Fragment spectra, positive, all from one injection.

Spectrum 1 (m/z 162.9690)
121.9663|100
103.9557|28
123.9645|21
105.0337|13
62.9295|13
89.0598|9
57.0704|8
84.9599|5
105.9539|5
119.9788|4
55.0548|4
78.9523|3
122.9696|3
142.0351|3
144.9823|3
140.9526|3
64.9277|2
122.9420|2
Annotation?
Reads as inorganic or metal-containing ion. (p = 0.65). Retention time: 0.1 min.

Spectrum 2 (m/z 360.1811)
163.0756|100 [C10H11O2+ (C10H15NO3 lost)]
105.0337|40 [C7H5O+]
164.0789|12
106.0370|3
Which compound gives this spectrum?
[M+NH4]+ of C20H22O5; best candidate, uncertain: Di(propylene glycol) dibenzoate, CC(COCC(C)OC(=O)c1ccccc1)OC(=O)c1ccccc1. Likely class: Benzene and substituted derivatives. (p = 0.63). Retention time: 0.1 min.
Possible structures for C20H22O5 [M+NH4]+ (probability): Di(propylene glycol) dibenzoate, CC(COCC(C)OC(=O)c1ccccc1)OC(=O)c1ccccc1 0.63; 2-(2-benzoyloxypropoxy)propyl benzoate, CC(COC(=O)c1ccccc1)OCC(C)OC(=O)c1ccccc1 0.14; 2-(1-benzoyloxypropan-2-yloxy)propyl benzoate, CC(COC(=O)c1ccccc1)OC(C)COC(=O)c1ccccc1 0.06; 3-(3-benzoyloxypropoxy)propyl benzoate, O=C(OCCCOCCCOC(=O)c1ccccc1)c1ccccc1 0.04; none of these 0.13

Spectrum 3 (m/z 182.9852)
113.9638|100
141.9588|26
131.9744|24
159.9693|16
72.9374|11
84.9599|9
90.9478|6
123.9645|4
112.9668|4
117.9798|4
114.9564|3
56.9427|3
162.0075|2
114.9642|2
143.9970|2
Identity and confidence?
Reads as inorganic or metal-containing ion. (p = 0.80). Retention time: 0.1 min.

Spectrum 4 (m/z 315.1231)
149.0600|100 [C9H9O2+ from *CCOC(=O)c1ccccc1]
105.0337|13 [C7H5O+ benzoyl]
150.0633|10
74.0968|3
What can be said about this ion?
[M+H]+ of C18H18O5, probably Diethylene glycol dibenzoate, O=C(OCCOCCOC(=O)c1ccccc1)c1ccccc1. (p = 0.84). Retention time: 0.1 min.
Possible structures for C18H18O5 [M+H]+ (probability): Diethylene glycol dibenzoate, O=C(OCCOCCOC(=O)c1ccccc1)c1ccccc1 0.84; none of these 0.16

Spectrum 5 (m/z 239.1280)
105.0337|100 [C7H5O+ (C6H14O3 lost)]
163.0756|97 [C10H11O2+ (C3H8O2 lost)]
59.0497|45 [C3H7O+ (C10H12O3 lost)]
101.0599|24 [C5H9O2+ (C8H10O2 lost)]
89.0599|14 [C4H9O2+ (C9H10O2 lost)]
84.9599|12
164.0789|12
149.0600|8 [C9H9O2+ (C4H10O2 lost)]
98.9755|8
123.0806|8
216.9510|8
106.0370|7
116.9861|6
90.9767|5
234.9616|5
133.0859|5 [C6H13O3+ (C7H6O lost)]
158.0127|4
195.1222|4
73.0288|3
134.9967|3
177.0072|3
57.0340|3
117.0910|3
188.9249|2
121.1014|2
193.9303|2
109.0651|2
170.9144|2
Best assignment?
Ion formula probably C13H19O4+. (p = 0.71). Retention time: 0.1 min.

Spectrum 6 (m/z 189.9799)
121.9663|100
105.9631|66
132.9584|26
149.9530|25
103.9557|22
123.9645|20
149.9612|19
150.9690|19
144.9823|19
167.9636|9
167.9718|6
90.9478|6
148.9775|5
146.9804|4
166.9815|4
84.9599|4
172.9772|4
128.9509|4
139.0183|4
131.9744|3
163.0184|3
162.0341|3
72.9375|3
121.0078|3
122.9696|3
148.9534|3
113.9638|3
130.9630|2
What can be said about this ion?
Reads as inorganic or metal-containing ion. (p = 0.80). Retention time: 0.1 min.

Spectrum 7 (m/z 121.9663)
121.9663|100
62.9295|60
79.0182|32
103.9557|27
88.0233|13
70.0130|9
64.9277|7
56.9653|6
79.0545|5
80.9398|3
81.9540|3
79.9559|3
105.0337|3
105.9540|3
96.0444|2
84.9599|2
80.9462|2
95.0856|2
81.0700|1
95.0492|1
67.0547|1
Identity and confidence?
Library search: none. Formula: undetermined. Mass differences fit H2O to 103.9557. Retention time: 0.1 min.

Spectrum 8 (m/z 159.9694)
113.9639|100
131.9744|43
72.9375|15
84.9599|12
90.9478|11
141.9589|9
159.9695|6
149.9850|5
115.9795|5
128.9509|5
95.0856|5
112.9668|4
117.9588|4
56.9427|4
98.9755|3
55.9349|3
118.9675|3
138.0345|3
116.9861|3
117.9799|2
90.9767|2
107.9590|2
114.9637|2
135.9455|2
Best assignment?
Reads as inorganic or metal-containing ion. (p = 0.80). Retention time: 0.1 min.

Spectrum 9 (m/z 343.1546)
163.0756|100 [C10H11O2+ (C10H12O3 lost)]
105.0337|64 [C7H5O+]
164.0790|11
106.0370|6
74.0968|5
89.0598|3
262.9167|2
Identity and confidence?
[M+H]+ of C20H22O5; best candidate, uncertain: Di(propylene glycol) dibenzoate, CC(COCC(C)OC(=O)c1ccccc1)OC(=O)c1ccccc1. Likely class: Benzene and substituted derivatives. (p = 0.61). Retention time: 0.2 min.
Possible structures for C20H22O5 [M+H]+ (probability): Di(propylene glycol) dibenzoate, CC(COCC(C)OC(=O)c1ccccc1)OC(=O)c1ccccc1 0.61; 2-(2-benzoyloxypropoxy)propyl benzoate, CC(COC(=O)c1ccccc1)OCC(C)OC(=O)c1ccccc1 0.11; 3-(3-benzoyloxypropoxy)propyl benzoate, O=C(OCCCOCCCOC(=O)c1ccccc1)c1ccccc1 0.10; 2-(1-benzoyloxypropan-2-yloxy)propyl benzoate, CC(COC(=O)c1ccccc1)OC(C)COC(=O)c1ccccc1 0.09; none of these 0.09

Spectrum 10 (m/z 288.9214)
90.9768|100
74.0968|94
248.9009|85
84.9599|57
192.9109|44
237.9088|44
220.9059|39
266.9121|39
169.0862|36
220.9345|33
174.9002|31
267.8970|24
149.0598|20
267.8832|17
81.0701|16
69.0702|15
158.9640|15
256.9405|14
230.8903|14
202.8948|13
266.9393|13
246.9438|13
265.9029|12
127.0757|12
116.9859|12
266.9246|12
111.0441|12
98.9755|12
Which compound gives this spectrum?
Reads as inorganic or metal-containing ion. (p = 0.65). Retention time: 0.2 min.

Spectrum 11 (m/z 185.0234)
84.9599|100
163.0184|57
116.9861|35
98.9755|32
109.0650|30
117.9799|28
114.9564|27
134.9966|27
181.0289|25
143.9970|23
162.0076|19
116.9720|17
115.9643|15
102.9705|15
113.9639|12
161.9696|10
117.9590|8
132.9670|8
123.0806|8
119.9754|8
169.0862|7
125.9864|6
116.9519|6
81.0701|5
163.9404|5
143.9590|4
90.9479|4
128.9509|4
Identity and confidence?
Reads as inorganic or metal-containing ion. (p = 0.65). Retention time: 0.2 min.

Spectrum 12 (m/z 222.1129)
222.1128|100 [C12H16NO3+ (precursor)]
58.0657|51 [C3H8N+ (C9H8O3 lost)]
139.9769|50
119.0493|50 [C8H7O+ (C4H9NO2 lost)]
178.1228|38 [C11H16NO+ (CO2 lost)]
165.0548|30 [C9H9O3+ (C3H7N lost)]
101.0598|30 [C5H9O2+ (C7H7NO lost)]
149.0235|26 [C8H5O3+ (C4H11N lost)]
200.9724|23
155.9749|20
141.9751|19
121.0649|19 [C8H9O+ (C4H7NO2 lost)]
93.0700|19 [C7H9+ (C5H7NO3 lost)]
113.9638|18
141.9588|17
91.0544|16 [C7H7+ (C5H9NO3 lost)]
172.9526|13
177.9565|13
163.0393|12 [C9H7O3+ (C3H9N lost)]
89.0598|12
135.0444|12 [C8H7O2+ (C4H9NO lost)]
159.9695|12
137.9645|12
74.0967|10 [C4H12N+ (C8H4O3 lost)]
105.0336|9 [C7H5O+ (C5H11NO2 lost)]
163.0754|9 [C10H11O2+ (C2H5NO lost)]
156.9826|8
182.9027|8
What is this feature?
Likely formula C12H15NO3 ([M+H]+, ion C12H16NO3+). (p = 0.85). Retention time: 0.2 min.

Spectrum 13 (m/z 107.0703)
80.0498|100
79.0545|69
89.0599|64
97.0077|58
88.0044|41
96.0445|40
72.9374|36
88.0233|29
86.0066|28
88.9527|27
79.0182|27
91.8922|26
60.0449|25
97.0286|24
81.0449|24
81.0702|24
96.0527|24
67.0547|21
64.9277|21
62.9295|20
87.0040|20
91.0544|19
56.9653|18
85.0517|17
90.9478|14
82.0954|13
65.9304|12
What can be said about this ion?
Likely formula C4H10O3 ([M+H]+, ion C4H11O3+). Some main peaks are unassigned, so the spectrum may be mixed. Retention time: 0.2 min.

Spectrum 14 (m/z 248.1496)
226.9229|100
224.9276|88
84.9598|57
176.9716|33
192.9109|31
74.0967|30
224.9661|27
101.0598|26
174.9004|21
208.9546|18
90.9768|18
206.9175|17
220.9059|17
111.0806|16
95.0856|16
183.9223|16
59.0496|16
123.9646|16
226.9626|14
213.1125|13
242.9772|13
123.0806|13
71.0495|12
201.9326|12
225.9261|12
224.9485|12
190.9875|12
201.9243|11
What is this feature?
Ion formula probably C11H22NO5+. Some main peaks are unassigned, so the spectrum may be mixed. Retention time: 0.2 min.

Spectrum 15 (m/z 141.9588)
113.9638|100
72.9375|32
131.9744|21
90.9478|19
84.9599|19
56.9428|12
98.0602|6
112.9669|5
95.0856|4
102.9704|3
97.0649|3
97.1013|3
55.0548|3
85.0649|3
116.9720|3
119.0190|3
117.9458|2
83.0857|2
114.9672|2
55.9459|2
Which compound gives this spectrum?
Reads as inorganic or metal-containing ion. (p = 0.80). Retention time: 0.2 min.

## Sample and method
Mass spectrometer: Q Exactive
Study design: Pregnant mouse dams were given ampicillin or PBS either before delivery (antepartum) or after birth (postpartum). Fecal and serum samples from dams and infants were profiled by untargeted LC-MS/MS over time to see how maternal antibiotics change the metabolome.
Method: C18 positive mode DDA Q Exactive
Run type: blank
Dataset: Maternal Infant Mouse Antibiotics
MassIVE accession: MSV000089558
